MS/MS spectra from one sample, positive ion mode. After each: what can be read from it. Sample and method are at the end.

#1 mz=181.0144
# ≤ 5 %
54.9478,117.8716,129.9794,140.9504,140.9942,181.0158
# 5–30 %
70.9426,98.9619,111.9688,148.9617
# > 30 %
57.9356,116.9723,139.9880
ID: Likely inorganic or metal-containing ion. Estimated probability 0.80. Retention time: 13.3 min.

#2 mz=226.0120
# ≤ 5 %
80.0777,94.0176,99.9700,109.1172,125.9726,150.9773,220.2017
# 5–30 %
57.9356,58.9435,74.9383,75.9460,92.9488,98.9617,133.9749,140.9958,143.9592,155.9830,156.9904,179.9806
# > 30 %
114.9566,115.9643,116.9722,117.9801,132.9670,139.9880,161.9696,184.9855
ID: Likely inorganic or metal-containing ion. Estimated probability 0.80. Retention time: 13.3 min.

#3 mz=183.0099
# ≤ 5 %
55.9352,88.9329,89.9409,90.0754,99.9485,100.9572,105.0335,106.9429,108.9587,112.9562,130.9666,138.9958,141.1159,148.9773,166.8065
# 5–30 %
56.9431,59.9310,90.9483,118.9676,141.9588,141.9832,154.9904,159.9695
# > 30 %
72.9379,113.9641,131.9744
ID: Likely inorganic or metal-containing ion. Estimated probability 0.80. Retention time: 13.3 min.

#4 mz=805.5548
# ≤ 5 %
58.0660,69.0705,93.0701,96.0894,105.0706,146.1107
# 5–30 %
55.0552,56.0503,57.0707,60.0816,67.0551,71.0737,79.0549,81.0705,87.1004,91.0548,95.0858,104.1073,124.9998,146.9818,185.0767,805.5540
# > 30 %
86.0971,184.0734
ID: Likely the lipid PC 38:7 (C46H78NO8P, [M+H]+). The selected precursor is its M+1 isotope peak. Estimated probability 0.80. Retention time: 13.3 min.

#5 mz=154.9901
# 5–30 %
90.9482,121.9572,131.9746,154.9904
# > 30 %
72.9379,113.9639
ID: Likely inorganic or metal-containing ion. Estimated probability 0.80. Retention time: 13.3 min.

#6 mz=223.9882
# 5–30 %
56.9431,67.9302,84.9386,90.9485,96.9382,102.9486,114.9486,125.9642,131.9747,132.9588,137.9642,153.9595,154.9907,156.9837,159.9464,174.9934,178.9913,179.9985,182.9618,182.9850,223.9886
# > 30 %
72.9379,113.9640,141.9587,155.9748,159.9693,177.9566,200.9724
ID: Likely inorganic or metal-containing ion. Estimated probability 0.80. Retention time: 13.3 min.

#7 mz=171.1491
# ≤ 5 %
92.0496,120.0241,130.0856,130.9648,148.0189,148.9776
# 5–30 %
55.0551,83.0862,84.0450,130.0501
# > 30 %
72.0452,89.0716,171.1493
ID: Likely formula C9H18N2O ([M+H]+, ion C9H19N2O+). Estimated probability 0.89. Retention time: 13.3 min.
Structure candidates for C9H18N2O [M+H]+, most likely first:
3-Cyclohexyl-1,1-dimethylurea, CN(C)C(=O)NC1CCCCC1 27%
none of these 73%
Assigned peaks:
55.0551 = C4H7+
72.0452 = C3H6NO+
83.0862 = C6H11+
84.0450 = C4H6NO+
89.0716 = C3H9N2O+
171.1493 = C9H19N2O+ precursor

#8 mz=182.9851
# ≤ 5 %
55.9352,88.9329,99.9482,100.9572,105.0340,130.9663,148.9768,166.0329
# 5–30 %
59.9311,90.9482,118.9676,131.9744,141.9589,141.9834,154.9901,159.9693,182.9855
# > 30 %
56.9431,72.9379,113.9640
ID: Likely inorganic or metal-containing ion. Estimated probability 0.80. Retention time: 13.3 min.

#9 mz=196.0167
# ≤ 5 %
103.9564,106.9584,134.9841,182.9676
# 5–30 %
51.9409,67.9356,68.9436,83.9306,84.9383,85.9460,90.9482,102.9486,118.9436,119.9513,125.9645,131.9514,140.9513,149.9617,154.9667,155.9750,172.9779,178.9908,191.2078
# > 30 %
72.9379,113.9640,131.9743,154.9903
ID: Likely inorganic or metal-containing ion. Estimated probability 0.80. Retention time: 13.3 min.

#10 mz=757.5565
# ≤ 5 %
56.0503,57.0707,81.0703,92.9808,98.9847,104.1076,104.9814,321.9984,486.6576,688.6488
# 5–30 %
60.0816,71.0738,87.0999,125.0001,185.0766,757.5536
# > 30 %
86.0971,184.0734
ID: Lipid PC 34:3 (C42H78NO8P, [M+H]+); chains and positions are not fixed. The selected precursor is its M+1 isotope peak. Estimated probability 0.92. Retention time: 13.3 min.

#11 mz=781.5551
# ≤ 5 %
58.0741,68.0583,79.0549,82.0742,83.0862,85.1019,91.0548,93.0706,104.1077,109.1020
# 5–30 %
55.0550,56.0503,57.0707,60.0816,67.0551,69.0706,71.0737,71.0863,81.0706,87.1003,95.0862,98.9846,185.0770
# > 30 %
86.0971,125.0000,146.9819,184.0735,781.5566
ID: Fragments with one fitting formula: 95.0862 C7H11+, 86.0971 C5H12N+, 81.0706 C6H9+, 71.0863 C5H11+, 69.0706 C5H9+, 67.0551 C5H7+, 60.0816 C3H10N+, 57.0707 C4H9+, 56.0503 C3H6N+, 55.0550 C4H7+. Retention time: 13.4 min.

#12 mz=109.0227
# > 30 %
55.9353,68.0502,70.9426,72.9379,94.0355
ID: Likely inorganic or metal-containing ion. Estimated probability 0.80. Retention time: 13.4 min.

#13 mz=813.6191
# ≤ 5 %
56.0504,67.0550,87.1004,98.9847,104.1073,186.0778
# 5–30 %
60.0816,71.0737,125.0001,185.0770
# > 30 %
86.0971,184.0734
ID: Fragments with one fitting formula: 86.0971 C5H12N+, 60.0816 C3H10N+. Retention time: 13.4 min.

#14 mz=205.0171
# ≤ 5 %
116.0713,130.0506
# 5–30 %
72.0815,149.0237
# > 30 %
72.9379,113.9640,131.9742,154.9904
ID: Likely inorganic or metal-containing ion. Estimated probability 0.80. Retention time: 13.4 min.

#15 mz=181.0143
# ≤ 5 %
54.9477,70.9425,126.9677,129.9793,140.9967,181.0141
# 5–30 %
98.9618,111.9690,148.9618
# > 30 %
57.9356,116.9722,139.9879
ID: Likely inorganic or metal-containing ion. Estimated probability 0.80. Retention time: 13.4 min.

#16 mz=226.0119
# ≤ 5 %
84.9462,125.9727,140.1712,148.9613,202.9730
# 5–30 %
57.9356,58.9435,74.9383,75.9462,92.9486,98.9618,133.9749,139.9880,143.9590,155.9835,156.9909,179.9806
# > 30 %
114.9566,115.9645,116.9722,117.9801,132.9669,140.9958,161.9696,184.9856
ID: Likely inorganic or metal-containing ion. Estimated probability 0.80. Retention time: 13.4 min.

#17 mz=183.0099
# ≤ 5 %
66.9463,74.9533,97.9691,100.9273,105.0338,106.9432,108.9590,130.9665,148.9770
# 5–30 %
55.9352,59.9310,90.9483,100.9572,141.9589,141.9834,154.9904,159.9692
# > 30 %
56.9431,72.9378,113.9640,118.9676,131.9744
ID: Likely inorganic or metal-containing ion. Estimated probability 0.80. Retention time: 13.4 min.

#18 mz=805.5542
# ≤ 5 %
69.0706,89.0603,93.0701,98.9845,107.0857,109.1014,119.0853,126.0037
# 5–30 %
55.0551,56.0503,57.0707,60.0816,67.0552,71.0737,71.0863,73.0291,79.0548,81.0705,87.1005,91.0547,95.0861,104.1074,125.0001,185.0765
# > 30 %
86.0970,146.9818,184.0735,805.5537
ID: Likely the lipid PC 38:7 (C46H78NO8P, [M+H]+). The selected precursor is its M+1 isotope peak. Estimated probability 0.71. Retention time: 13.4 min.

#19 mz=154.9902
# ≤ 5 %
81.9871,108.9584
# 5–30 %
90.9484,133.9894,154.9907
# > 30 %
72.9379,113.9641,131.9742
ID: Likely inorganic or metal-containing ion. Estimated probability 0.80. Retention time: 13.4 min.

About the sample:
Species: Mus musculus domesticus
MS platform: Q Exactive
Study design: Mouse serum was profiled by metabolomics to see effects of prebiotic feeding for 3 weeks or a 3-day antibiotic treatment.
This injection: material: serum
Data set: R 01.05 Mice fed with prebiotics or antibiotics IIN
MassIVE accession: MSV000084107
